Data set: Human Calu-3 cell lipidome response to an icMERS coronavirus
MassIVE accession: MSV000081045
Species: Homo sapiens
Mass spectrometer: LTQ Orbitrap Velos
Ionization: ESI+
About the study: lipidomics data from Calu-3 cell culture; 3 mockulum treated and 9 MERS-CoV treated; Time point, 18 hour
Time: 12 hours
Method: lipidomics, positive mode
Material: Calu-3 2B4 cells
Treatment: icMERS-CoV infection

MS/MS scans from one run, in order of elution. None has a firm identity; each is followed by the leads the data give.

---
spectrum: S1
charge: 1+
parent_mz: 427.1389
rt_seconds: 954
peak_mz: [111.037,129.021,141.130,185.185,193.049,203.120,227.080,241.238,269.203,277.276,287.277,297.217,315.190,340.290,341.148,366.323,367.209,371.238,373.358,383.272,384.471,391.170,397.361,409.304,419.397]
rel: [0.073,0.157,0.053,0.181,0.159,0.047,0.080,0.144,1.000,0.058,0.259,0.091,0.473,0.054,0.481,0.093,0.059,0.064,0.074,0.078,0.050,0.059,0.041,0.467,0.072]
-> Best ion formula, uncertain: C23H23O8+. A better scan would help confirm this.

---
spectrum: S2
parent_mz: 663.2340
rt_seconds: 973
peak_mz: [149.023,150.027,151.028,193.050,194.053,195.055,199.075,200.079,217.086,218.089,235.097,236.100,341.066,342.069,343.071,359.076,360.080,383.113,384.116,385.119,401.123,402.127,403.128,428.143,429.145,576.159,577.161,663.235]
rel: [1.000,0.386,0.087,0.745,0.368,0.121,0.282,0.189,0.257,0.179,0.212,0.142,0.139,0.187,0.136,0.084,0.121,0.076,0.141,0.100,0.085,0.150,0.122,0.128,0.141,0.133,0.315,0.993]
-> Ranked ion formulas (unconfirmed): C38H35N2O9+ (score 0.10, explains 96%).

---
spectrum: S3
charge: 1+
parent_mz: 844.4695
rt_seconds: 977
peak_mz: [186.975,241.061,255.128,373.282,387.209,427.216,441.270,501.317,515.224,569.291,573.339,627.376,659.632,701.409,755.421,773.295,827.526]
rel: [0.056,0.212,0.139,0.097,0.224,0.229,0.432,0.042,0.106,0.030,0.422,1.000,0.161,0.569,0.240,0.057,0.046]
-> Best ion formula, uncertain: C42H70NO16+. A better scan would help confirm this.

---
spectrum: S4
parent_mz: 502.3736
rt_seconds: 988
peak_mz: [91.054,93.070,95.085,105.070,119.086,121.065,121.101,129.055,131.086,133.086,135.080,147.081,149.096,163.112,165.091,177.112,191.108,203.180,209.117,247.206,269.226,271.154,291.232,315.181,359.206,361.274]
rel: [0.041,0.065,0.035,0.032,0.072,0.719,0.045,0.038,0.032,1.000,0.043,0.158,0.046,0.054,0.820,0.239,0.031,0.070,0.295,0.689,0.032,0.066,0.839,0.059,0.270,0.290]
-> [M+NH4]+ of C27H48O7; a weak lead is CCCCCCCCCc1ccc(OCCOCCOCCOCCOCCOCCO)cc1 or something close to it. Likely class: Benzene and substituted derivatives.
Structure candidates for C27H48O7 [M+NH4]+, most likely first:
CCCCCCCCCc1ccc(OCCOCCOCCOCCOCCOCCO)cc1: 36%
CCCCCCC(C)(C)c1ccc(OCCOCCOCCOCCOCCOCCO)cc1: 29%
CCC(C)CCC(CC)c1ccc(OCCOCCOCCOCCOCCOCCO)cc1: 4%
something else: 31%

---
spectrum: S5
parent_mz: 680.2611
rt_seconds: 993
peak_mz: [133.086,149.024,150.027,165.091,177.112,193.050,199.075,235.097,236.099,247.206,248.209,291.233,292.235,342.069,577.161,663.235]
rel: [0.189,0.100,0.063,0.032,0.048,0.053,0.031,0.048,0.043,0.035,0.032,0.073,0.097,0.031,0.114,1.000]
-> Losses from the precursor: NH3 to 663.235. Small ions: 133.086 C6H13O3+. Commonly read as 133.086 (polyethylene glycol unit), though other structures fit. Ranked ion formulas (unconfirmed): C38H38N3O9+ (score 0.26, explains 90%); C32H40F2N3O11+ (score 0.13, explains 94%).

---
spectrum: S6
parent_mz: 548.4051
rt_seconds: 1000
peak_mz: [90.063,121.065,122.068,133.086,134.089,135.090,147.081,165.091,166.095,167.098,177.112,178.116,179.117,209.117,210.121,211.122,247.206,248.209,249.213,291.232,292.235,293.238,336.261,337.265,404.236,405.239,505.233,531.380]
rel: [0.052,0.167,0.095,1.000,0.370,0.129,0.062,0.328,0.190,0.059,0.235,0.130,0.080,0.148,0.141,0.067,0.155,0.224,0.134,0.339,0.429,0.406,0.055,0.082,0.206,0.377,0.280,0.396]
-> Losses from the precursor: NH3 to 531.380. Best ion formula, uncertain: C29H56NO8+. The selected precursor is its M+2 isotope peak.

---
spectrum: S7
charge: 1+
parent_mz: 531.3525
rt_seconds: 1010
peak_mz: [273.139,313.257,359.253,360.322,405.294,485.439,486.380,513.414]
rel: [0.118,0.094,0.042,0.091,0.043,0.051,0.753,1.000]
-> Best ion formula, uncertain: C28H51O9+. This ion alone may not settle the call. Some main peaks are unassigned, so the spectrum may be mixed.

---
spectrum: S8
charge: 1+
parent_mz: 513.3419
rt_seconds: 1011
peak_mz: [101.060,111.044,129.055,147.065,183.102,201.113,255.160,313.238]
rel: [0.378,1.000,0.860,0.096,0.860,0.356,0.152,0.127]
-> [M+H]+ of C28H48O8; a weak lead is 1,8,17,24-tetraoxacyclodotriacontane-2,7,18,23-tetrone, O=C1CCCCC(=O)OCCCCCCCCOC(=O)CCCCC(=O)OCCCCCCCCO1 or something close to it.
Structure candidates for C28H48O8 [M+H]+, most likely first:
1,8,17,24-tetraoxacyclodotriacontane-2,7,18,23-tetrone, O=C1CCCCC(=O)OCCCCCCCCOC(=O)CCCCC(=O)OCCCCCCCCO1: 10%
something else: 90%

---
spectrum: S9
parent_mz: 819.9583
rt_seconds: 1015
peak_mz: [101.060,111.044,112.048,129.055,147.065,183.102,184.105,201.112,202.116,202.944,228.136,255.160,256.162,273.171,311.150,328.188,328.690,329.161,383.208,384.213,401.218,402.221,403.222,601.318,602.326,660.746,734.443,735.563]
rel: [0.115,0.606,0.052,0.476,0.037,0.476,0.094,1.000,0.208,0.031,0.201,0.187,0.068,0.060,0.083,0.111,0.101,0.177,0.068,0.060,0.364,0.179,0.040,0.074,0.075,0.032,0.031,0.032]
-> Small ions: 129.055 C6H9O3+, 111.044 C6H7O2+, 101.060 C5H9O2+.

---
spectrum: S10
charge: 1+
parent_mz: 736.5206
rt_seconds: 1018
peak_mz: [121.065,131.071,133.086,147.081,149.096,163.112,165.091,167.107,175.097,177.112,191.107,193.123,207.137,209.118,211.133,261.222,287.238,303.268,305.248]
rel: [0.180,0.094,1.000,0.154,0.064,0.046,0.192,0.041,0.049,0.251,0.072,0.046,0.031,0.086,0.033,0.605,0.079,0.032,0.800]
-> Ion C38H74NO12+, likely [M+NH4]+ of C38H70O12; structure open.
Structure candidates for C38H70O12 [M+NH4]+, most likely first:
CCCCCCCCCCc1ccc(OCCOCCOCCOCCOCCOCCOCCOCCOCCOCCOCCO)cc1 (in silico): 21%
something else: 79%

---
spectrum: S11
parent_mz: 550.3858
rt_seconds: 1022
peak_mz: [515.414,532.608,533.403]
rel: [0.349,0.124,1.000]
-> Best ion formula, uncertain: C28H57NO7P+. Some main peaks are unassigned, so the spectrum may be mixed.

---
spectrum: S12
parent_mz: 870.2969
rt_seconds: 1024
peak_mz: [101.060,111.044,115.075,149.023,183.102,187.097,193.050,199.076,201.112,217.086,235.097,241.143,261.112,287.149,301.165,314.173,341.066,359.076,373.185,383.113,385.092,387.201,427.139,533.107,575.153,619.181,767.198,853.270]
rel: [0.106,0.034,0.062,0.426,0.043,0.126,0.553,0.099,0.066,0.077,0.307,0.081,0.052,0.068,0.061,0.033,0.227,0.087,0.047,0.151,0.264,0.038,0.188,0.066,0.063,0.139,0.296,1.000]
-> Losses from the precursor: NH3 to 853.270. Best ion formula, uncertain: C46H48NO16+.

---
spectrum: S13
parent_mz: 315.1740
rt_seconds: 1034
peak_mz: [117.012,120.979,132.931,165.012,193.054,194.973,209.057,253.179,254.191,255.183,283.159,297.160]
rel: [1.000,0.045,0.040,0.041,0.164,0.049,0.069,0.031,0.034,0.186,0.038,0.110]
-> Ranked ion formulas (unconfirmed): C15H27N2O3S+ (score 0.55, explains 48%). Top candidate: [M+H]+ of C15H26N2O3S.

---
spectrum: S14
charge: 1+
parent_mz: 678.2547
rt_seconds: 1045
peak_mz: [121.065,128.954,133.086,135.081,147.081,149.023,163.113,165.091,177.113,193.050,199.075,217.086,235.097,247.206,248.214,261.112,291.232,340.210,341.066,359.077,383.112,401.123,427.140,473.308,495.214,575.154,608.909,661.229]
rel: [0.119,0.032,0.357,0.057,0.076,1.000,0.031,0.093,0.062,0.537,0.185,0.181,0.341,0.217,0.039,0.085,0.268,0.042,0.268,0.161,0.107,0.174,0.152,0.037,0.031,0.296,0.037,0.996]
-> Losses from the precursor: NH3 to 661.229. Ion C36H40NO12+, likely [M+NH4]+ of C36H36O12; structure open.
Structure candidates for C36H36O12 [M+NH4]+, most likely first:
CC1(C)COC(=O)c2ccc(cc2)C(=O)OCCOC(=O)c2ccc(cc2)C(=O)OCC(C)(C)COC(=O)c2ccc(cc2)C(=O)OC1 (in silico): 6%
CC1(C)COC(=O)c2cccc(c2)C(=O)OCCOC(=O)c2cccc(c2)C(=O)OCC(C)(C)COC(=O)c2cccc(c2)C(=O)OC1 (in silico): 5%
something else: 89%

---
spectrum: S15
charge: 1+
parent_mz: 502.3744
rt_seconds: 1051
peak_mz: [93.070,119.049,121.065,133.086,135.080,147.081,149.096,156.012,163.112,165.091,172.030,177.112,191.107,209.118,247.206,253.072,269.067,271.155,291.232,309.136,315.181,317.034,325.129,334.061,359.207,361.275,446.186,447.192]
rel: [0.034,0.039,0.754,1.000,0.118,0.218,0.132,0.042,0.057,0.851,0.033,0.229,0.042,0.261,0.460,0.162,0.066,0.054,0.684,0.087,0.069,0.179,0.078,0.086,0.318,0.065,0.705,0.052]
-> [M+NH4]+ of C27H48O7; a weak lead is CCCCCCCCCc1ccc(OCCOCCOCCOCCOCCOCCO)cc1 or something close to it. Likely class: Benzene and substituted derivatives.
Structure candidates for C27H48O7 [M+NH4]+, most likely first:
CCCCCCCCCc1ccc(OCCOCCOCCOCCOCCOCCO)cc1: 20%
CCCCCCC(C)(C)c1ccc(OCCOCCOCCOCCOCCOCCO)cc1: 20%
CCC(C)CCC(CC)c1ccc(OCCOCCOCCOCCOCCOCCO)cc1: 4%
something else: 56%

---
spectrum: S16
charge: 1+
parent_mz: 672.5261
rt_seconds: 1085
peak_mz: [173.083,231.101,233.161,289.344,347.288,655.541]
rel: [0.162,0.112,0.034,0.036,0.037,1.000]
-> The ion is C34H74NO11+. A better scan would help confirm this. Some main peaks are unassigned, so the spectrum may be mixed.

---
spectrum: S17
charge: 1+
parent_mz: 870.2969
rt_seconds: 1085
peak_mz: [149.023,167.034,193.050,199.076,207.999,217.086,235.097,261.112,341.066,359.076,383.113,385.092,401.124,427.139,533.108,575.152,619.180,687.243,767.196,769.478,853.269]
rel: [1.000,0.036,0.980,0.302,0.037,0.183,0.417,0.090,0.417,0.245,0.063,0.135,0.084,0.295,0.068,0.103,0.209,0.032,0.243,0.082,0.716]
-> Losses from the precursor: NH3 to 853.269. Best ion formula, uncertain: C46H48NO16+.

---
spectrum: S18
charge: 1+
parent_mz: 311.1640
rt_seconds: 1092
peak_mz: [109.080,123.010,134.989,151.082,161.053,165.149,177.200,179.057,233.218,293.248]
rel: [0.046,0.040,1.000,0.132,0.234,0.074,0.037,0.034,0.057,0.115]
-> The ion is C20H23O3+. A better scan would help confirm this. Some main peaks are unassigned, so the spectrum may be mixed.

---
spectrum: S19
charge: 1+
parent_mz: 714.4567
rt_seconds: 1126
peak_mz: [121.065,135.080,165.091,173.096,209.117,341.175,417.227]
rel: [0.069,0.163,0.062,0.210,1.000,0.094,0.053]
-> Small ions: 135.080 C9H11O+, 121.065 C8H9O+. Ranked ion formulas (unconfirmed): C41H64NO9+ (score 0.76, explains 100%). Top candidate: [M+H]+ of C41H63NO9.
